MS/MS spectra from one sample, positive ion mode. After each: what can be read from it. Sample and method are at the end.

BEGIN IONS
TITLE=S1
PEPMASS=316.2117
84.044 4
86.097 5 C5H12N+
102.091 22 C5H12NO+
105.032 32 C7H5O+
123.116 7 C9H15+ (C7H15NO5 lost)
131.005 5
149.059 100 C9H9O2+ (C7H21NO3 lost)
150.062 7
159.112 10
167.023 4
END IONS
Likely formula C16H29NO5 ([M+H]+, ion C16H30NO5+). Likely class: Fatty Acyls. This scan alone may not settle the call. Elutes at 159 s.
Possible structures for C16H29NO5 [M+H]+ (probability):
COC(=O)CCC(=O)OCCN1C(C)(C)CC(O)CC1(C)C: 0.09
CC1(C)CC(OC(=O)CCCC(=O)O)CC(C)(C)N1CCO (in silico): 0.03
COC(=O)CCC(=O)OC1CC(C)(C)N(CCO)C(C)(C)C1 (in silico): 0.03
not listed: 0.85

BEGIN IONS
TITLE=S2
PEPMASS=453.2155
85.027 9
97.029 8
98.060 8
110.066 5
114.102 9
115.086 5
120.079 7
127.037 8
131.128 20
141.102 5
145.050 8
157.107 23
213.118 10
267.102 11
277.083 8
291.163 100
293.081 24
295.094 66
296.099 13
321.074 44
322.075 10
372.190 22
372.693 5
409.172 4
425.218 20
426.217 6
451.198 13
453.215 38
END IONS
Losses from the precursor: CO to 425.218, C6H10O5 to 291.163. Small ions: 157.107 C6H13N4O+, 131.128 C5H15N4+, 98.060 C5H8NO+, 85.027 C4H5O2+. Elutes at 179 s.

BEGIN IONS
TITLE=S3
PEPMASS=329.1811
70.065 10 C4H8N+
72.082 6
86.096 28 C5H12N+
105.033 36 C7H5O+
110.072 7 C5H8N3+
116.070 54 C5H10NO2+
120.082 6
127.088 8
129.102 34 C6H13N2O+
136.079 7
140.070 9 C7H10NO2+ (C7H15N3O3 lost)
146.057 7
149.059 100 C9H9O2+ (C5H16N4O3 lost)
150.062 7
157.098 7
157.128 5
168.083 5
173.090 40 C7H13N2O3+ (C7H12N2O2 lost)
183.111 5 C9H15N2O2+ (C5H10N2O3 lost)
187.108 6
189.124 6
246.113 6
269.158 5
283.168 13
END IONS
Likely formula C14H24N4O5 ([M+H]+, ion C14H25N4O5+). This scan alone may not settle the call. Elutes at 46 s.
Possible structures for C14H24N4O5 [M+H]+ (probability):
CC(C)C(NC(=O)CN)C(=O)NCC(=O)N1CCCC1C(=O)O (in silico): 0.09
CC(C)C(N)C(=O)NCC(=O)NCC(=O)N1CCCC1C(=O)O (in silico): 0.04
not listed: 0.87

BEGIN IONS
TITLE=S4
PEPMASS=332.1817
86.096 29 C5H12N+
87.099 7
102.055 4
105.033 23 C7H5O+
116.070 6 C5H10NO2+
118.066 6
132.078 6
136.076 4
141.100 4
142.086 4 C7H12NO2+ (C7H14N2O4 lost)
144.078 12
145.081 4
146.059 26 C9H8NO+ (C5H18N2O5 lost)
149.059 96 C9H9O2+ (C5H17N3O4 lost)
150.062 13
152.070 5 C8H10NO2+ (C6H16N2O4 lost)
159.091 8 C10H11N2+ (C4H15NO6 lost)
160.094 4
169.071 4
170.061 8
173.092 4
185.164 5 C10H21N2O+ (C4H5NO5 lost)
186.126 4 C13H16N+ (CH10N2O6 lost)
187.107 19 C8H15N2O3+ (C6H11NO3 lost)
188.070 100 C11H10NO2+ (C3H16N2O4 lost)
189.073 15
205.098 12
217.114 7
END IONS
Likely formula C14H25N3O6 ([M+H]+, ion C14H26N3O6+). This scan alone may not settle the call. Elutes at 55 s.

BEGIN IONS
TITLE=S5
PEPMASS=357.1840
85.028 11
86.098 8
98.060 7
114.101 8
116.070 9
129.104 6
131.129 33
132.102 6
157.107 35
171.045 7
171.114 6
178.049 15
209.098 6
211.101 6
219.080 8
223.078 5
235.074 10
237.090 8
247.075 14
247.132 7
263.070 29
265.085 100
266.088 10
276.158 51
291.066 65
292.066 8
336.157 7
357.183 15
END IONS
Small ions: 157.107 C6H13N4O+, 132.102 C6H14NO2+, 131.129 C5H15N4+, 116.070 C5H10NO2+, 85.028 C4H5O2+. Elutes at 181 s.

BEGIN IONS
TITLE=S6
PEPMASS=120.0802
77.039 28 C6H5+ (C2H5N lost)
78.043 2
91.031 2
91.054 50 C7H7+ (CH3N lost)
92.056 3
94.038 2
95.048 29
96.052 6
102.048 6
103.054 100 C8H7+ (NH3 lost)
104.057 7
105.045 79
106.047 6
118.062 9
120.080 14 C8H10N+ precursor
END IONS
Composition C8H10N+; not identified further. This scan alone may not settle the call. Elutes at 27 s.

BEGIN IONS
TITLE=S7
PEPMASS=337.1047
86.095 4
99.043 6 C5H7O2+
110.067 4
120.081 15
132.046 11
132.082 9
140.069 5
144.064 4
146.056 6
155.086 4
158.080 8 C7H12NO3+ (C5H9NO4S lost)
160.074 100 C10H10NO+ (C2H11NO6S lost)
161.079 11
177.102 23 C10H13N2O+ (C2H8O6S lost)
178.089 5 C7H16NO2S+ (C5H5NO5 lost)
187.089 6 C8H15N2OS+ (C4H6O6 lost)
188.071 7 C11H10NO2+ (CH11NO5S lost)
188.101 5
203.118 7
209.091 5 C10H13N2O3+ (C2H8O4S lost)
227.099 5
230.078 10
249.078 5 C10H17O5S+ (C2H4N2O2 lost)
255.110 7
275.135 7
END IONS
[M+H]+ of C12H20N2O7S; a weak lead is Glutamyl-S-(C4H7O2)-Cysteine, CC(CSCC(NC(=O)CCC(N)C(=O)O)C(=O)O)C(=O)O or something close to it. This scan alone may not settle the call. Elutes at 40 s.
Possible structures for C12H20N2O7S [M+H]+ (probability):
Glutamyl-S-(C4H7O2)-Cysteine, CC(CSCC(NC(=O)CCC(N)C(=O)O)C(=O)O)C(=O)O: 0.15
not listed: 0.85

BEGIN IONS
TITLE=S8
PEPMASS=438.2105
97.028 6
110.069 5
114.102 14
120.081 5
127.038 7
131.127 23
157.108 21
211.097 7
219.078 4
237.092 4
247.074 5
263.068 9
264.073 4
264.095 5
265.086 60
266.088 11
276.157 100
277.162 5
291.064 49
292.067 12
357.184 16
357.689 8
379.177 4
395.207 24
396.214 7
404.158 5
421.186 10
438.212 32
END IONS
Losses from the precursor: C6H10O5 to 276.157. Small ions: 157.108 C6H13N4O+. Elutes at 182 s.

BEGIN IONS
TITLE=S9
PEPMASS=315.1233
86.096 7
102.090 5
105.033 31 C7H5O+ benzoyl
106.036 9
149.013 12
149.059 100 C9H9O2+ (C9H10O3 lost)
150.063 13
154.087 15
159.114 6
173.128 7
182.080 5
197.131 9 C15H17+ (C3H2O5 lost)
212.090 4
END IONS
[M+H]+ of C18H18O5, probably Diethylene glycol dibenzoate, O=C(OCCOCCOC(=O)c1ccccc1)c1ccccc1. This scan alone may not settle the call. Elutes at 128 s.
Possible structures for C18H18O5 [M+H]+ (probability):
Diethylene glycol dibenzoate, O=C(OCCOCCOC(=O)c1ccccc1)c1ccccc1: 0.77
not listed: 0.23

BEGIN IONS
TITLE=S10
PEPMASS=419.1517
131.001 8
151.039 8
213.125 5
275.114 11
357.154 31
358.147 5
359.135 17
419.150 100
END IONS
Composition C16H28NaO11+; not identified further. This scan alone may not settle the call. Elutes at 151 s.

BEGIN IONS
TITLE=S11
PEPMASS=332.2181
72.081 8 C4H10N+
86.097 4
101.071 10 C4H9N2O+
105.033 18 C7H5O+
128.106 14 C7H14NO+
129.101 6 C6H13N2O+
130.050 4 C5H8NO3+
132.080 5 C9H10N+
144.081 10
146.059 36 C9H8NO+ (C6H22N2O4 lost)
149.059 100 C9H9O2+ (C6H21N3O3 lost)
150.063 7
159.093 7
170.061 6
173.128 69 C8H17N2O2+ (C7H13NO3 lost)
174.130 6
188.070 57
215.079 4
225.101 14
END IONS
Likely formula C15H29N3O5 ([M+H]+, ion C15H30N3O5+). This scan alone may not settle the call. Elutes at 160 s.
Possible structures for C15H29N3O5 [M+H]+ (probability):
Thr-Val-Ile, CCC(C)C(NC(=O)C(NC(=O)C(N)C(C)O)C(C)C)C(=O)O: 0.07
Thr-Val-Leu, CC(C)CC(NC(=O)C(NC(=O)C(N)C(C)O)C(C)C)C(=O)O: 0.03
not listed: 0.90

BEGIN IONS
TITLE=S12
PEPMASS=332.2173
70.065 4 C4H8N+
72.081 4
84.045 4
86.097 30 C5H12N+
102.054 4
105.033 25 C7H5O+
116.070 9 C5H10NO2+
129.104 4
130.049 5 C5H8NO3+
132.081 4
136.072 4 C3H10N3O3+ (C12H20O2 lost)
142.081 4
144.081 4
145.081 5
146.059 28 C9H8NO+ (C6H22N2O4 lost)
149.059 100 C9H9O2+ (C6H21N3O3 lost)
150.061 18
159.092 9 C10H11N2+ (C5H19NO5 lost)
166.053 4
168.087 4
170.061 4
185.162 8
188.070 78
189.075 10
199.178 5
205.097 12
217.117 6 C9H17N2O4+ (C6H13NO lost)
242.152 5
END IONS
Likely formula C15H29N3O5 ([M+H]+, ion C15H30N3O5+). This scan alone may not settle the call. Elutes at 52 s.

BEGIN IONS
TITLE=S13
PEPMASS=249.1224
84.082 4
110.070 5
115.053 3
117.056 3
118.064 6 C8H8N+ (C5H9NO3 lost)
120.081 4
132.043 24 C8H6NO+ (C5H11NO2 lost)
132.079 32
142.064 14 C10H8N+ (C3H9NO3 lost)
146.059 7 C9H8NO+ (C4H9NO2 lost)
147.044 14 C9H7O2+ (C4H10N2O lost)
158.054 5
160.075 100 C10H10NO+ (C3H7NO2 lost)
161.079 13
203.119 19
204.123 5
END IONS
Likely formula C13H16N2O3 ([M+H]+, ion C13H17N2O3+). Likely class: Indoles and derivatives. Elutes at 55 s.
Possible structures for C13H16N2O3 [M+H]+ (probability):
CC(NCCc1c[nH]c2ccc(O)cc12)C(=O)O: 0.13
CC(O)C(=O)NCCc1c[nH]c2ccc(O)cc12 (in silico): 0.07
not listed: 0.80

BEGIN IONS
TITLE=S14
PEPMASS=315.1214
105.033 26 C7H5O+ benzoyl
116.070 4
130.995 4
132.100 6
142.056 4
144.082 6
146.059 15
149.009 4
149.059 100 C9H9O2+ (C9H10O3 lost)
150.061 10
159.074 7
173.125 7
188.069 15
189.075 6
240.101 5
256.118 4
END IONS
[M+H]+ of C18H18O5, probably Diethylene glycol dibenzoate, O=C(OCCOCCOC(=O)c1ccccc1)c1ccccc1. This scan alone may not settle the call. Elutes at 60 s.
Possible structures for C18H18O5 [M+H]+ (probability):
Diethylene glycol dibenzoate, O=C(OCCOCCOC(=O)c1ccccc1)c1ccccc1: 0.77
not listed: 0.23

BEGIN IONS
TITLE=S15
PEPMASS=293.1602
91.053 3
119.049 12 C8H7O+ (C6H14N4O2 lost)
120.052 2
123.045 2
129.116 3
136.075 6 C8H10NO+ (C6H11N3O2 lost)
147.043 100 C9H7O2+ (C5H14N4O lost)
147.124 3
148.046 9
164.092 12
165.054 3
216.101 3
275.150 2
293.163 4 C14H21N4O3+ precursor
END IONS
[M+H]+ of C14H20N4O3; best candidate, uncertain: N=C(N)NCC(O)CCNC(=O)C=Cc1ccc(O)cc1. Elutes at 68 s.
Possible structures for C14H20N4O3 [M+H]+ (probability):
N=C(N)NCC(O)CCNC(=O)C=Cc1ccc(O)cc1: 0.54
NC(N)=NCCC(O)CNC(=O)C=Cc1ccc(O)cc1: 0.03
not listed: 0.43

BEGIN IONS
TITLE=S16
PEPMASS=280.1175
87.032 14
91.053 22 C7H7+ (C7H11NO5 lost)
98.058 9
103.053 18 C8H7+ (C6H11NO5 lost)
105.070 12 C8H9+ (C6H9NO5 lost)
107.049 12 C7H7O+ (C7H11NO4 lost)
116.071 29 C5H10NO2+ (C9H8O3 lost)
119.050 26
120.080 30 C8H10N+ (C6H8O5 lost)
129.104 10
130.063 17
131.057 15
132.080 15 C9H10N+ (C5H8O5 lost)
136.075 100 C8H10NO+ (C6H8O4 lost)
137.080 11
144.076 12
146.091 8
150.078 47
152.055 13 C4H10NO5+ (C10H8 lost)
156.079 14
162.092 8
172.086 12
200.090 12
216.102 16 C13H14NO2+ (CH2O2 + H2O lost)
234.113 47 C13H16NO3+ (CH2O2 lost)
235.115 11
262.105 9 C14H16NO4+ (H2O lost)
280.120 10 C14H18NO5+ precursor
END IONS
Likely formula C14H17NO5 ([M+H]+, ion C14H18NO5+). Likely class: Carboxylic acids and derivatives. Elutes at 35 s.

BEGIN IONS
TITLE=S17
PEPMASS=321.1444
85.047 6
86.095 6 C5H12N+
110.071 6
116.068 11
120.080 6 C8H10N+
130.057 9
132.044 17 C8H6NO+ (C8H15NO4 lost)
132.078 9
142.062 7
145.028 9 C9H5O2+ (C7H16N2O3 lost)
146.064 8
158.061 7
159.091 5 C10H11N2+ (C6H10O5 lost)
160.075 100 C10H10NO+ (C6H11NO4 lost)
161.076 14
177.052 31
177.101 8 C10H13N2O+ (C6H8O4 lost)
181.096 13 C9H13N2O2+ (C7H8O3 lost)
187.085 10 C11H11N2O+ (C5H10O4 lost)
213.125 6 C15H17O+ (CH4N2O4 lost)
221.130 11
234.115 5
239.118 5 C15H15N2O+ (CH6O4 lost)
248.124 6
267.115 6
267.139 7
303.135 5 C16H19N2O4+ (H2O lost)
321.148 9
END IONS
Ion formula probably C16H21N2O5+. Likely class: Indoles and derivatives. Elutes at 47 s.

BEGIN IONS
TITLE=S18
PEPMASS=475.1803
116.070 24 C5H10NO2+
117.103 8 C5H13N2O+
130.050 7 C5H8NO3+
132.103 7
147.074 24
154.049 7 C7H8NO3+
166.086 10 C9H12NO2+
180.092 8
183.112 11 C9H15N2O2+
184.043 11
187.071 6
189.126 8 C13H17O+
200.138 11 C9H18N3O2+
201.122 23 C9H17N2O3+
211.109 7 C13H16NaO+
218.097 6
226.120 10 C13H17NNaO+
227.103 24 C13H16NaO2+
228.107 7
228.133 22 C10H18N3O3+
229.117 11 C10H17N2O4+
230.048 27
246.144 10
247.127 6 C10H19N2O5+
248.055 10 C12H10NO5+
249.084 100 C10H14N2NaO4+
250.090 15
251.102 14
END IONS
Ion formula probably C20H28N4NaO8+. This scan alone may not settle the call. Elutes at 39 s.

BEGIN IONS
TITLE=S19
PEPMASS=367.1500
120.077 6
130.063 26
132.080 15 C9H10N+
136.075 7 C8H10NO+
144.081 36
145.081 7
146.060 85 C9H8NO+
147.061 8
156.078 25
168.082 12
170.060 18 C11H8NO+ (C6H15NO6 lost)
172.061 10 C7H10NO4+ (C10H13NO3 lost)
183.091 12 C12H11N2+ (C5H12O7 lost)
184.074 6 C12H10NO+ (C5H13NO6 lost)
188.071 100 C11H10NO2+ (C6H13NO5 lost)
189.073 11
202.083 7
218.067 17 C11H10N2O3+•
221.104 11 C12H15NO3+•
229.099 36
230.079 6 C13H12NO3+ (C4H11NO4 lost)
258.113 15
276.124 8 C15H18NO4+ (C2H5NO3 lost)
303.133 11 C16H19N2O4+ (CH2O2 + H2O lost)
314.104 6
331.135 7
332.114 28
349.140 10 C17H21N2O6+ (H2O lost)
END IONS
[M+H]+ of C17H22N2O7, probably 1-beta-D-Glucopyranosyl-L-tryptophan, NC(Cc1cn(C2OC(CO)C(O)C(O)C2O)c2ccccc12)C(=O)O. Likely class: Nucleoside and nucleotide analogues. Elutes at 45 s.
Possible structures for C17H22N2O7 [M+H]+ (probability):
1-beta-D-Glucopyranosyl-L-tryptophan, NC(Cc1cn(C2OC(CO)C(O)C(O)C2O)c2ccccc12)C(=O)O: 0.70
Tryptophan 2-C-mannoside, NC(Cc1c(C2OC(CO)C(O)C(O)C2O)[nH]c2ccccc12)C(=O)O: 0.09
not listed: 0.21

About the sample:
Source given for the study: food metagenome
Instrument: maXis
Extract: ethanol
Method: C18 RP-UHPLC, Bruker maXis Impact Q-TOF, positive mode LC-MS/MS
Material: food and beverage
Data set: Global Foodomics dataset 3500
